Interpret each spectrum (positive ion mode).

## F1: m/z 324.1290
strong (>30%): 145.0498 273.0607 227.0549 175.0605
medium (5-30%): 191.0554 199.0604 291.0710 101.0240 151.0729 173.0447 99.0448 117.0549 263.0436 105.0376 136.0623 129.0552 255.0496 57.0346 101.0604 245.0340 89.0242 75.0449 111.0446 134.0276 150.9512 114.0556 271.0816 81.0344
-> Best ion formula, uncertain: C12H22NO9+. Another ion of the same compound would help confirm this. tR 1.8 min.
Peak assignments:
  57.0346 C3H5O+
  75.0449 C3H7O2+
  81.0344 C5H5O+
  89.0242 C3H5O3+
  99.0448 C5H7O2+
  101.0240 C4H5O3+
  101.0604 C5H9O2+
  111.0446 C6H7O2+
  114.0556 C5H8NO2+
  117.0549 C5H9O3+
  129.0552 C6H9O3+
  145.0498 C6H9O4+
  173.0447 C7H9O5+
  175.0605 C7H11O5+
  191.0554 C7H11O6+
  199.0604 C9H11O5+
  227.0549 C10H11O6+ loss of C2H11NO3
  271.0816 C12H15O7+ loss of 2 H2O + NH3

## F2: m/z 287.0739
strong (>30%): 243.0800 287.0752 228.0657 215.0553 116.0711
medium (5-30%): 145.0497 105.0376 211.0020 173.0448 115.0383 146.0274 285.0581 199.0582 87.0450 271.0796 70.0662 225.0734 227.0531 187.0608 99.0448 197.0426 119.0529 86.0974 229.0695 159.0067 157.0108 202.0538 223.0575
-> Mass differences fit C2H4O2 to 227.0531. Low-mass fragments fit 116.0711 C5H10NO2+, 99.0448 C5H7O2+, 87.0450 C4H7O2+, 86.0974 C5H12N+. tR 1.9 min.

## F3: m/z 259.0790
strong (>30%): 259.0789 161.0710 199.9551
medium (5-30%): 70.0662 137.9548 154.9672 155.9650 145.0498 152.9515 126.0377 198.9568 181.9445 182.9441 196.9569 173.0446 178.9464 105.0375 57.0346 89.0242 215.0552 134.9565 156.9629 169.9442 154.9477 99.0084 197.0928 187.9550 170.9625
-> Low-mass fragments fit 89.0242 C3H5O3+. tR 1.9 min.

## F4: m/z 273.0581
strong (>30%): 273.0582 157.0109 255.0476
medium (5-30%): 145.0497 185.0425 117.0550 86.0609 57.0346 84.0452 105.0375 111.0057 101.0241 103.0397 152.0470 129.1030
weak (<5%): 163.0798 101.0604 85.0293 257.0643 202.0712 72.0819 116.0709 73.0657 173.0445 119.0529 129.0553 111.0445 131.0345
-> Mass differences fit H2O to 255.0476, C6H10O5 to 111.0057. Low-mass fragments fit 131.0345 C5H7O4+, 129.0553 C6H9O3+, 117.0550 C5H9O3+, 111.0445 C6H7O2+, 103.0397 C4H7O3+, 101.0604 C5H9O2+, 101.0241 C4H5O3+, 85.0293 C4H5O2+, 73.0657 C4H9O+. tR 1.9 min.

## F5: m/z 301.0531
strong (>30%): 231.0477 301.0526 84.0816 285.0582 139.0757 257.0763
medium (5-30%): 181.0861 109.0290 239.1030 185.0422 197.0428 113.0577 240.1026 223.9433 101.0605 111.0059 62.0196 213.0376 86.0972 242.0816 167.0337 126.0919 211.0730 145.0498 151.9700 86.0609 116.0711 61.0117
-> Low-mass fragments fit 109.0290 C6H5O2+, 101.0605 C5H9O2+, 86.0972 C5H12N+, 86.0609 C4H8NO+, 84.0816 C5H10N+. Often a marker: 84.0816 (lysine or pipecolate immonium); isomers are possible. tR 1.9 min.

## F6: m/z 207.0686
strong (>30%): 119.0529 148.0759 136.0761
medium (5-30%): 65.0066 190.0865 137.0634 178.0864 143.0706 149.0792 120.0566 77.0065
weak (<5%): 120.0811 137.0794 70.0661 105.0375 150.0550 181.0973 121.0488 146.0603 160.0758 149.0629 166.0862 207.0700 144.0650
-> No confident match or formula. tR 1.9 min.

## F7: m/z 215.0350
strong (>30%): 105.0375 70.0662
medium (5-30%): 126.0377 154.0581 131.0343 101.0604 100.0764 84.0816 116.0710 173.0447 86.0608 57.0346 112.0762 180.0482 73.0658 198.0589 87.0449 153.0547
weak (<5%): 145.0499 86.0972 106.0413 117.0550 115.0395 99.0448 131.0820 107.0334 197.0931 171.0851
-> Low-mass fragments fit 86.0608 C4H8NO+. tR 1.9 min.

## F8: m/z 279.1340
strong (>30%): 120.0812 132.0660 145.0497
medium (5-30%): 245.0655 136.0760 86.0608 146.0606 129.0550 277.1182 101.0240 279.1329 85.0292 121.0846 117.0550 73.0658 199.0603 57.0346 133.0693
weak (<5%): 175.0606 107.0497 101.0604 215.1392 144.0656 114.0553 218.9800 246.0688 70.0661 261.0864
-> Tentatively NC(Cc1ccccc1)C(=O)N1CC(O)CC1C(=O)O or a related isomer (C14H18N2O4, [M+H]+). Likely class: Carboxylic acids and derivatives. tR 1.9 min.
Structure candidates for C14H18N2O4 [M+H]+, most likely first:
  NC(Cc1ccccc1)C(=O)N1CC(O)CC1C(=O)O 0.54
  NC(Cc1ccccc1)C(=O)OC1CCNC1C(=O)O 0.05
  something else 0.41
Peak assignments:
  57.0346 C3H5O+
  73.0658 C4H9O+
  85.0292 C4H5O2+
  86.0608 C4H8NO+
  101.0240 C4H5O3+
  101.0604 C5H9O2+
  107.0497 C7H7O+
  117.0550 C5H9O3+
  120.0812 C8H10N+
  129.0550 C6H9O3+
  132.0660 C5H10NO3+
  136.0760 C8H10NO+
  144.0656 C6H10NO3+
  145.0497 C6H9O4+
  146.0606 C9H8NO+
  279.1329 precursor

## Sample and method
Organism: Fusarium fujikuroi
Mass spectrometer: Q Exactive
Medium: high-nitrogen ICI medium (60 mM NH4NO3)
Material: culture extract
Treatment: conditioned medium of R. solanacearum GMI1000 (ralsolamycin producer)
Study: Fusarium
Tags: Co-Culture 10% ICI 100% ICI
